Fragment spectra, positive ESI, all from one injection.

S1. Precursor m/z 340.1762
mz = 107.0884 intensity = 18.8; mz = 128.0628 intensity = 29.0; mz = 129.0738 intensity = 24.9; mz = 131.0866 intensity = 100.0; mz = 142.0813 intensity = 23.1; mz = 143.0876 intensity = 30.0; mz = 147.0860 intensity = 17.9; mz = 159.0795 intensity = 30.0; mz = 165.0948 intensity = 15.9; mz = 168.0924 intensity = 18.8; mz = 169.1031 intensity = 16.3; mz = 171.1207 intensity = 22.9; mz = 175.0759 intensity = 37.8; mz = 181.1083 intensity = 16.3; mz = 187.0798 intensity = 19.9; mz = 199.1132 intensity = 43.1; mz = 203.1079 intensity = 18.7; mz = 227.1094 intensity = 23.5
Ion C17H26NO6+, likely [M+NH4]+ of C17H22O6; structure open. Retention time: 3.7 min.

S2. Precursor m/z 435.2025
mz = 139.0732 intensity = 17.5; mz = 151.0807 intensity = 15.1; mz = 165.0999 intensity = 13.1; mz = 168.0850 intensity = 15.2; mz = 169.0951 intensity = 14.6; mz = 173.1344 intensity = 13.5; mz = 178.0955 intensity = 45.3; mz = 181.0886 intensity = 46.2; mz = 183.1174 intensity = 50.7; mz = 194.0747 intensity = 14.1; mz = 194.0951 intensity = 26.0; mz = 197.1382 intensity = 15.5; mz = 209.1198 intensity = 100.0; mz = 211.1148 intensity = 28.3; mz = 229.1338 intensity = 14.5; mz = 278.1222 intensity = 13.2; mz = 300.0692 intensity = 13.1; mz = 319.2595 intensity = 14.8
The ion is C23H31O8+. A better scan would help confirm this. Some main peaks are unassigned, so the spectrum may be mixed. Retention time: 4.0 min.

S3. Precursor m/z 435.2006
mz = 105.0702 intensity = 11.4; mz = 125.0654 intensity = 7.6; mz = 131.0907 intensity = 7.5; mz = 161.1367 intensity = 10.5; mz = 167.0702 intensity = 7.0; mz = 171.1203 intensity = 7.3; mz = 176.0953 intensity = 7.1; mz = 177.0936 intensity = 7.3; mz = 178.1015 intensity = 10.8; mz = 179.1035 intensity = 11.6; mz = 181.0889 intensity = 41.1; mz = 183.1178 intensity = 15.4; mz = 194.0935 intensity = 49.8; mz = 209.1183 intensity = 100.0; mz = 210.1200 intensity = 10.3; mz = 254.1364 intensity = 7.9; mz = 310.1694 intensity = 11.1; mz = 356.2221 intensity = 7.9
Ion C23H31O8+, likely [M+H]+ of C23H30O8; structure open. Confidence 0.73. Retention time: 4.0 min.
Fragment ions: 209.1183: C12H17O3+; 183.1178: C14H15+; 167.0702: C9H11O3+; 105.0702: C8H9+

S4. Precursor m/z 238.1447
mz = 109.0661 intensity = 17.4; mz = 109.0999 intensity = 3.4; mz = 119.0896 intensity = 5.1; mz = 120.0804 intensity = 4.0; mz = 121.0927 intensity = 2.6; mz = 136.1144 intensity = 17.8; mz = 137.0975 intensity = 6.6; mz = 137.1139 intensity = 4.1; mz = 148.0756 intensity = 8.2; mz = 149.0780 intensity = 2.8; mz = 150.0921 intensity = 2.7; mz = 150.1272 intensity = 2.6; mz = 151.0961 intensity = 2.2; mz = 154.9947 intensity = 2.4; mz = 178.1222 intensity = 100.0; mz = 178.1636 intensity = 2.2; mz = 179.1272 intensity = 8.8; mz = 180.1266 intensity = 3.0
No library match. Tentative formulas, best first: C13H20NO3+ (score 0.19, explains 39%). Mass differences fit C2H4O2 to 178.1222. Retention time: 4.6 min.

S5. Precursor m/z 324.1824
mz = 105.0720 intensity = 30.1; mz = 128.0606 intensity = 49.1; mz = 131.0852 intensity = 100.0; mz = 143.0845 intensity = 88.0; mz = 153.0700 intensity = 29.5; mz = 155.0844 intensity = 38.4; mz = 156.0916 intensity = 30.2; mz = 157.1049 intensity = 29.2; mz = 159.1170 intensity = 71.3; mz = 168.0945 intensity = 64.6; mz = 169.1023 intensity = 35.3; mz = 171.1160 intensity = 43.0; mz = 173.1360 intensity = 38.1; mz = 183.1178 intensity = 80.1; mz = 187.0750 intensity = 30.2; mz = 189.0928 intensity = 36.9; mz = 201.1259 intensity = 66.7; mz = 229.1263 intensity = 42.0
Ion formula probably C17H26NO5+. A better scan would help confirm this. Confidence 0.85. Retention time: 4.7 min.
Fragment ions: 201.1259: C14H17O+; 183.1178: C14H15+; 171.1160: C13H15+; 159.1170: C12H15+; 155.0844: C12H11+; 153.0700: C12H9+; 143.0845: C11H11+; 131.0852: C10H11+

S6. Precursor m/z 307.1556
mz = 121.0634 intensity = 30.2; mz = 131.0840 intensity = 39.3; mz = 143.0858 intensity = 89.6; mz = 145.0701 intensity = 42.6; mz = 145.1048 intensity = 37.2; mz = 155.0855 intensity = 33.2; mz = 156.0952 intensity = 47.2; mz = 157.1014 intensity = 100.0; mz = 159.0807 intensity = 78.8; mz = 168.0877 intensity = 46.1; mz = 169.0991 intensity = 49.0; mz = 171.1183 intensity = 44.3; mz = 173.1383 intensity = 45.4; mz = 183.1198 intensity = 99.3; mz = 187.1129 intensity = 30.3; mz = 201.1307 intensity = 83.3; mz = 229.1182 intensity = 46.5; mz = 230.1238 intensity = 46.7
The ion is C17H23O5+. Some main peaks are unassigned, so the spectrum may be mixed. Retention time: 4.7 min.

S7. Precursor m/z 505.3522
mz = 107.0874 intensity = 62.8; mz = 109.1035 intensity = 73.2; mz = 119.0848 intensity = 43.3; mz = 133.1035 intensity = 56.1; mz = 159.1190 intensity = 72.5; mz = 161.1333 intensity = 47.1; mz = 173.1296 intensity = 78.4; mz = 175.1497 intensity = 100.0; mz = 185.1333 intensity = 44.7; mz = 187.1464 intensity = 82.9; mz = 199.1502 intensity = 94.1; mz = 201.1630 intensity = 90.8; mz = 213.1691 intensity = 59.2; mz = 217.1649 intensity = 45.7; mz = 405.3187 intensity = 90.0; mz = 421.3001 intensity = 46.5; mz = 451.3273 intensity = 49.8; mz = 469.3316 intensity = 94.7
The ion is C30H49O6+. Some main peaks are unassigned, so the spectrum may be mixed. Retention time: 4.8 min.

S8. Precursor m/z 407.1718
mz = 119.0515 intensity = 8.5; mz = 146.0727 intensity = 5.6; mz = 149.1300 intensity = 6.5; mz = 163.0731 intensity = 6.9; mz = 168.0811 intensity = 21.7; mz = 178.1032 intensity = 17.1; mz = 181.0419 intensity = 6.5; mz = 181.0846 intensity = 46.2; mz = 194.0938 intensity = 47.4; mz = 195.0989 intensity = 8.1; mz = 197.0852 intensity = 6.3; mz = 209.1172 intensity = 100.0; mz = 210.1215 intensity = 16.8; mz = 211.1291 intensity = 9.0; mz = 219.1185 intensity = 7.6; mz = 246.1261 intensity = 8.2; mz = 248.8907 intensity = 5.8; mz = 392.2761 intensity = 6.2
Ion C21H27O8+, likely [M+H]+ of C21H26O8; structure open. A better scan would help confirm this. Confidence 0.87. Retention time: 4.8 min.
Fragment ions: 209.1172: C12H17O3+; 181.0846: C10H13O3+

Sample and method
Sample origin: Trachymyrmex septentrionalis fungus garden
MS platform: maXis
Study design: Fungus gardens of the ant Trachymyrmex septentrionalis were extracted and profiled by LC-MS/MS for metabolomics. Samples are numbered fungus garden extracts with no explicit treatment groups, alongside methanol blanks and standard mixes.
Material: fungus garden
Method: C18 UHPLC, maXis Q-TOF ESI
Extract: DCM:MeOH 2:1
Data set: 20180213 NSF FGA metadata MassIVE
Accession: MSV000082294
